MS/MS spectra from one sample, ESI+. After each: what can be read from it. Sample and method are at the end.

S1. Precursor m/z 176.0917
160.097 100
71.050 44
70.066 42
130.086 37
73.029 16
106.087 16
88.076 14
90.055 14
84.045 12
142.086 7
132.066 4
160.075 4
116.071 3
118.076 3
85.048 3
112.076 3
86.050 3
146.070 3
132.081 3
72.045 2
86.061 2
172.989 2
Composition C7H14NO4+; not identified further. Confidence 0.99. It comes off at 1.7 min.
Peaks:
- 130.086 = C6H12NO2+
- 106.087 = C4H12NO2+
- 90.055 = C3H8NO2+
- 88.076 = C4H10NO+
- 84.045 = C4H6NO+
- 73.029 = C3H5O2+
- 71.050 = C4H7O+
- 70.066 = C4H8N+

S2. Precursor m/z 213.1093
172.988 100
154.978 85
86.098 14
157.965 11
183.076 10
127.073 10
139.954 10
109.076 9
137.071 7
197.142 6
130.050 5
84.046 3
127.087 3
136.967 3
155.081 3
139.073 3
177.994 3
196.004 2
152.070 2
Ion formula probably C7H13N6O2+. A better scan would help confirm this. Some main peaks are unassigned, so the spectrum may be mixed. It comes off at 1.8 min.

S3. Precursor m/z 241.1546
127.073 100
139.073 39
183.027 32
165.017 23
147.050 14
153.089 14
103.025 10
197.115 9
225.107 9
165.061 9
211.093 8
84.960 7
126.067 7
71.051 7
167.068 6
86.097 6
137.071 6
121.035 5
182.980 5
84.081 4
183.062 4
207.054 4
Ion formula probably C12H21N2O3+. A better scan would help confirm this. Some main peaks are unassigned, so the spectrum may be mixed. It comes off at 1.8 min.

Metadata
Study organism: Streptomyces
MS platform: Q Exactive
Study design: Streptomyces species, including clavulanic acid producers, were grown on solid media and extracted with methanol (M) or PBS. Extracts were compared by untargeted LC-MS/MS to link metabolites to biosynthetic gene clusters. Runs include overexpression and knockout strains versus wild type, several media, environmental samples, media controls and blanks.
Run details: extract: methanol
Project: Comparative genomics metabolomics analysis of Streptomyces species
